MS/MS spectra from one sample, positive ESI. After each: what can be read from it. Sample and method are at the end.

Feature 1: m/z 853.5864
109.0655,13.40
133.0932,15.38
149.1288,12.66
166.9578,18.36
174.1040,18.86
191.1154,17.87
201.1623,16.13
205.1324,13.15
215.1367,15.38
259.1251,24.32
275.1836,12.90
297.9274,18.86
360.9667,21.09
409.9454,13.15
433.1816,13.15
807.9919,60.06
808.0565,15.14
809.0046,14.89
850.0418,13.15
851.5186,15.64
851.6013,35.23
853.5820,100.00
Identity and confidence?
Small ions: 149.1288 C6H17N2O2+, 109.0655 C7H9O+. Formula: undetermined. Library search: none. tR 8.5 min.

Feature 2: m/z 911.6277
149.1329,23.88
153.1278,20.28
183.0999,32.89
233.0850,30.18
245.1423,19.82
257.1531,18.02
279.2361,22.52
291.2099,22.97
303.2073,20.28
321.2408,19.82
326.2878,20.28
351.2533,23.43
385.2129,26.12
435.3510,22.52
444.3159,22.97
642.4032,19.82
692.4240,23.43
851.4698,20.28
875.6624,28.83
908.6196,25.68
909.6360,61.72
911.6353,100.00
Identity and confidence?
Small ions: 153.1278 C10H17O+, 149.1329 C11H17+. Formula: undetermined. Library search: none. tR 8.5 min.

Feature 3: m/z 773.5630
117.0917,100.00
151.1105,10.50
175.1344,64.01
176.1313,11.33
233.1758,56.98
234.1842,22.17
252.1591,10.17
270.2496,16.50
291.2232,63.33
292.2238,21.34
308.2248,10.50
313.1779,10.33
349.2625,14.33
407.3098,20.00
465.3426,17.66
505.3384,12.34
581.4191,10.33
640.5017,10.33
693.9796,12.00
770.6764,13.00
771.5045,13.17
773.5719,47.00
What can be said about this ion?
Small ions: 117.0917 C6H13O2+. Formula: undetermined. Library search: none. tR 8.6 min.

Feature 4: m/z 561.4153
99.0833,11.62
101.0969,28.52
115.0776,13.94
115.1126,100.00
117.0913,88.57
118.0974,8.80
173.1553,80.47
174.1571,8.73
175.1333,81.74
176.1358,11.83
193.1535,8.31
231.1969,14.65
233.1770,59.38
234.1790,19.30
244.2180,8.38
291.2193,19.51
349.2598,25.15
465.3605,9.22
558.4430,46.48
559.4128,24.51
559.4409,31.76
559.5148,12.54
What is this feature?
Small ions: 117.0913 C6H13O2+, 115.1126 C7H15O+, 101.0969 C6H13O+. Formula: undetermined. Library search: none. tR 8.6 min.

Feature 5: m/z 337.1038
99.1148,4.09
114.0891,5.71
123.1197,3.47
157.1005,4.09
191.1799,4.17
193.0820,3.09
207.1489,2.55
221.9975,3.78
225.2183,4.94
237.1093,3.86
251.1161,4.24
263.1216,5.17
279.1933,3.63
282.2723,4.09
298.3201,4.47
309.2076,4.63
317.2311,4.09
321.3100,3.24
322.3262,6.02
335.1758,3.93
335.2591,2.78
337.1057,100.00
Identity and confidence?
Ion formula probably C18H18NaO5+. This scan alone may not settle the call. tR 8.6 min.

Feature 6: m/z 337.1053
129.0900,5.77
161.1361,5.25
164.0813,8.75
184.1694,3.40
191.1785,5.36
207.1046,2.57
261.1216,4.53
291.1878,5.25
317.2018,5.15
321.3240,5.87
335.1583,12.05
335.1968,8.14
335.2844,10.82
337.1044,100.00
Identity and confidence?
Ion formula probably C18H18NaO5+. This scan alone may not settle the call. tR 8.6 min.

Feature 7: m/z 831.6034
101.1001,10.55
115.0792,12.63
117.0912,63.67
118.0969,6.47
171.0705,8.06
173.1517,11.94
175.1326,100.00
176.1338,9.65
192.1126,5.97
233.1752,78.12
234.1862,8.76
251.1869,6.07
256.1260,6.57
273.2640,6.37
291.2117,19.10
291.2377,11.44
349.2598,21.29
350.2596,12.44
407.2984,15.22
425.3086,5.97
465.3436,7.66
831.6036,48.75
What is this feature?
Likely CC(O)COC(C)COC(C)COC(C)COC(C)COC(C)COC(C)COC(C)COC(C)COC(C)COC(C)COC(C)COC(C)COC(C)CO (C42H86O15, [M+H]+). tR 8.7 min.
Assigned peaks: 831.6036 C42H87O15+ precursor; 465.3436 C24H49O8+; 350.2596 C25H34O+•; 349.2598 C18H37O6+; 291.2117 C22H27+; 233.1752 C12H25O4+; 175.1326 C9H19O3+; 117.0912 C6H13O2+
Possible structures for C42H86O15 [M+H]+ (probability): CC(O)COC(C)COC(C)COC(C)COC(C)COC(C)COC(C)COC(C)COC(C)COC(C)COC(C)COC(C)COC(C)COC(C)CO: 0.72; not listed: 0.28

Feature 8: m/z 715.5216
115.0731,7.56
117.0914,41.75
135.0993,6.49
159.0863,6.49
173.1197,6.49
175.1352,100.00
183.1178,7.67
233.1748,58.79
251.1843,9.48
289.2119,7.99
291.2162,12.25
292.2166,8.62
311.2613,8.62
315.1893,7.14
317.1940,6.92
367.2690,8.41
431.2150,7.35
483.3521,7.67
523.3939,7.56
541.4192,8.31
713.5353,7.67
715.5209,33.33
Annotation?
Composition C36H75O13+; not identified further. tR 8.7 min.
Assigned peaks: 715.5209 C36H75O13+ precursor; 483.3521 C24H51O9+; 367.2690 C18H39O7+; 291.2162 C15H31O5+; 233.1748 C12H25O4+; 183.1178 C14H15+; 117.0914 C6H13O2+

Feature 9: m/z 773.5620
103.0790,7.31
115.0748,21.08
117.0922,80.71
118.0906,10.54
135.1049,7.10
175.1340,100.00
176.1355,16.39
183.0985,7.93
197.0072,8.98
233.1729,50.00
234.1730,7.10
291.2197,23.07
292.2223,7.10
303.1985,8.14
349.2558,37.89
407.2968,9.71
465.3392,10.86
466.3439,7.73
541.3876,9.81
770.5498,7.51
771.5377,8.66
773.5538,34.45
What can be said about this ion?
Ion formula probably C39H81O14+. This scan alone may not settle the call. tR 8.8 min.

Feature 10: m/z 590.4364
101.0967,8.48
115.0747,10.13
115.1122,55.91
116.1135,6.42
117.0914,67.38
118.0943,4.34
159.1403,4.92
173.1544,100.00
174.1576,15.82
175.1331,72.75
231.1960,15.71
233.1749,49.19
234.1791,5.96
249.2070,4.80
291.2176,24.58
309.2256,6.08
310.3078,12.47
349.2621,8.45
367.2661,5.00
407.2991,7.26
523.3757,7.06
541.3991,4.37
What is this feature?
Small ions: 173.1544 C10H21O2+, 117.0914 C6H13O2+, 115.1122 C7H15O+, 101.0967 C6H13O+. Formula: undetermined. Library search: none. tR 8.8 min.

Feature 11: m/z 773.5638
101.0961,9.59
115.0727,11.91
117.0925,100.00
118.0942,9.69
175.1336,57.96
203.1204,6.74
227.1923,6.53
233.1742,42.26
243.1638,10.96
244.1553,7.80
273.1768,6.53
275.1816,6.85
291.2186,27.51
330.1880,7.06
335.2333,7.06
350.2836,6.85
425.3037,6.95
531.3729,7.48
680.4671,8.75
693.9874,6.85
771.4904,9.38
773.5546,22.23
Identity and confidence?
Likely formula C39H80O14 ([M+H]+, ion C39H81O14+). tR 8.8 min.

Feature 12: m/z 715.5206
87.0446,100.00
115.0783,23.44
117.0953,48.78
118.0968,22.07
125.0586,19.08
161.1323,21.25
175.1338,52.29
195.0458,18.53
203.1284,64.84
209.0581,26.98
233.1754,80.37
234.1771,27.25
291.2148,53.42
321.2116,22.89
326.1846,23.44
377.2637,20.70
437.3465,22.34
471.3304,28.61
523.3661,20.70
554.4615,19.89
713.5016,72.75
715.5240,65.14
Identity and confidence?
Composition C36H75O13+; not identified further. This scan alone may not settle the call. tR 8.8 min.

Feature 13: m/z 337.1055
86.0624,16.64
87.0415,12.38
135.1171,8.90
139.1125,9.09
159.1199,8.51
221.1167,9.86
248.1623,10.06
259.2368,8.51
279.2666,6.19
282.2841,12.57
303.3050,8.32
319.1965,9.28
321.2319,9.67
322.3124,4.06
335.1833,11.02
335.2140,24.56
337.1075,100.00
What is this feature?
Small ions: 139.1125 C9H15O+, 135.1171 C10H15+. Formula: undetermined. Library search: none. tR 8.8 min.

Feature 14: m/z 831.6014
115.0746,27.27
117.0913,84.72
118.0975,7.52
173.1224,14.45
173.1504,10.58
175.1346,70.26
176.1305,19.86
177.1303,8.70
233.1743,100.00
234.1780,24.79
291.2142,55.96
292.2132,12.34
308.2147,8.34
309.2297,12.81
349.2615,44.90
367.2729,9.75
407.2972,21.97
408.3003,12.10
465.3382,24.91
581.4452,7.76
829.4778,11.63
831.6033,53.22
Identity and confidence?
Ion formula probably C42H87O15+. This scan alone may not settle the call. tR 8.9 min.

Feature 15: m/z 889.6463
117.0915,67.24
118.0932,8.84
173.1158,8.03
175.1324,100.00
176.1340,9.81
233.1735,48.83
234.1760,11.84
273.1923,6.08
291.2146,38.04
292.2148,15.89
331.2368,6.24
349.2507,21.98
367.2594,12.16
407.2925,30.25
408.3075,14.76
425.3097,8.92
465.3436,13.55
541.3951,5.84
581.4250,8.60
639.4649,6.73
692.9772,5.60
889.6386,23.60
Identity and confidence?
Likely CC(O)COC(C)COC(C)COC(C)COC(C)COC(C)COC(C)COC(C)COC(C)COC(C)COC(C)COC(C)COC(C)COC(C)COC(C)CO (C45H92O16, [M+H]+). tR 8.9 min.
Assigned peaks: 889.6386 C45H93O16+ precursor; 581.4250 C30H61O10+; 541.3951 C27H57O10+; 465.3436 C24H49O8+; 425.3097 C21H45O8+; 175.1324 C9H19O3+; 117.0915 C6H13O2+
Possible structures for C45H92O16 [M+H]+ (probability): CC(O)COC(C)COC(C)COC(C)COC(C)COC(C)COC(C)COC(C)COC(C)COC(C)COC(C)COC(C)COC(C)COC(C)COC(C)CO: 0.71; not listed: 0.29

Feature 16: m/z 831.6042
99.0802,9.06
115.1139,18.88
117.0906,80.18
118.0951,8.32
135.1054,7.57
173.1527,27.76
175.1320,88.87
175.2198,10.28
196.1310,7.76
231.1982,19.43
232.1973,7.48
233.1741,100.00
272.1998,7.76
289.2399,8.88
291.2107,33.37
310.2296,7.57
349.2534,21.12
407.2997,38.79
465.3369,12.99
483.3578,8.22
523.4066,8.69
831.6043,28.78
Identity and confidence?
Tentatively CC(O)COC(C)COC(C)COC(C)COC(C)COC(C)COC(C)COC(C)COC(C)COC(C)COC(C)COC(C)COC(C)COC(C)CO (C42H86O15, [M+H]+). This scan alone may not settle the call. tR 8.9 min.
Assigned peaks: 831.6043 C42H87O15+ precursor; 407.2997 C21H43O7+; 349.2534 C25H33O+; 291.2107 C22H27+; 233.1741 C12H25O4+; 117.0906 C6H13O2+; 99.0802 C6H11O+
Possible structures for C42H86O15 [M+H]+ (probability): CC(O)COC(C)COC(C)COC(C)COC(C)COC(C)COC(C)COC(C)COC(C)COC(C)COC(C)COC(C)COC(C)COC(C)CO: 0.66; not listed: 0.34

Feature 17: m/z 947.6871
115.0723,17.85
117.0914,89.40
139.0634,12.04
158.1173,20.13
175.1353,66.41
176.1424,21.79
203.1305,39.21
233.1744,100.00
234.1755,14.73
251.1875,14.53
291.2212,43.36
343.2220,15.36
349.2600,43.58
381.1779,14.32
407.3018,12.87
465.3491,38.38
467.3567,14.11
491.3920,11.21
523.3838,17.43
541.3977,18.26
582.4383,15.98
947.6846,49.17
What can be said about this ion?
Composition C48H99O17+; not identified further. This scan alone may not settle the call. tR 9.0 min.

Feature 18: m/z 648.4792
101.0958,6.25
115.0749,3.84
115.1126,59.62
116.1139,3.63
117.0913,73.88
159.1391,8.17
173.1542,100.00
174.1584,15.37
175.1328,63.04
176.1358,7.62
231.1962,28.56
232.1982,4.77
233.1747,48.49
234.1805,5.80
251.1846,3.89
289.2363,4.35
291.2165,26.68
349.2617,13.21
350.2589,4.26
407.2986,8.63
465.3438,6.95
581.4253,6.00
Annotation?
Small ions: 173.1542 C10H21O2+, 117.0913 C6H13O2+, 115.1126 C7H15O+. Formula: undetermined. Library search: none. tR 9.1 min.

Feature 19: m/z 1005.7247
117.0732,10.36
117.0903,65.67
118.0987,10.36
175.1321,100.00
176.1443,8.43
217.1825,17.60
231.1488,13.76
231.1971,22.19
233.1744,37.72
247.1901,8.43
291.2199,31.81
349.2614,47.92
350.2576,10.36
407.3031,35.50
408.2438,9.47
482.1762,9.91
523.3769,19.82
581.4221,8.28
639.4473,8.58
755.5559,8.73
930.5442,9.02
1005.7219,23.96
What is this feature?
Ion formula probably C51H105O18+. This scan alone may not settle the call. tR 9.1 min.
Assigned peaks: 247.1901 C13H27O4+; 233.1744 C12H25O4+; 175.1321 C9H19O3+; 117.0903 C6H13O2+
Possible structures for C51H104O18 [M+H]+ (probability): CC(O)COC(C)COC(C)COC(C)COC(C)COC(C)COC(C)COC(C)COC(C)COC(C)COC(C)COC(C)COC(C)COC(C)COC(C)COC(C)COC(C)CO: 0.24; not listed: 0.76

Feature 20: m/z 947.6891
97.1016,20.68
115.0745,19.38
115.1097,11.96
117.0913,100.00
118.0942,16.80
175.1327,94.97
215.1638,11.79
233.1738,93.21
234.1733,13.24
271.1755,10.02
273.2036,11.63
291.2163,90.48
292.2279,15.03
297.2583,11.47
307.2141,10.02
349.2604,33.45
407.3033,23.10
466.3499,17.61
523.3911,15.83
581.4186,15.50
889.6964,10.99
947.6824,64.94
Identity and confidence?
Small ions: 117.0913 C6H13O2+, 97.1016 C7H13+. Formula: undetermined. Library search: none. tR 9.1 min.

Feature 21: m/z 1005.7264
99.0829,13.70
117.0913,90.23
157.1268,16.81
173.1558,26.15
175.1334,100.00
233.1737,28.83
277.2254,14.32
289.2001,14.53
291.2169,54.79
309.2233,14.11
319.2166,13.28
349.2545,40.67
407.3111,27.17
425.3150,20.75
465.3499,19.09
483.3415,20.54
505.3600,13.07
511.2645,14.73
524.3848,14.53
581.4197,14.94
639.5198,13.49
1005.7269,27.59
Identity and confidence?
Ion formula probably C51H105O18+. This scan alone may not settle the call. tR 9.1 min.

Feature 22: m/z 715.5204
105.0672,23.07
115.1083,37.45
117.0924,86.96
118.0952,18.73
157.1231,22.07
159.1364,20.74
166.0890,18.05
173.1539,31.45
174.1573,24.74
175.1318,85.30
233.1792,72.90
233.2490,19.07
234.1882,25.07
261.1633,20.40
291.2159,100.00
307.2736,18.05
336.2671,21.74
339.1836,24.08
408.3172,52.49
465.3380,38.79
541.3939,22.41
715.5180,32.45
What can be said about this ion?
Small ions: 173.1539 C10H21O2+, 157.1231 C9H17O2+. Formula: undetermined. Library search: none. tR 9.1 min.

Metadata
Organism: Homo sapiens
Instrument: maXis
Preparation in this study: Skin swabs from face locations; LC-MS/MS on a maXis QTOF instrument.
This injection: time: day 1, 0 hours after first use; material: facial skin swab; treatment: Colgate facial cleanser
Title: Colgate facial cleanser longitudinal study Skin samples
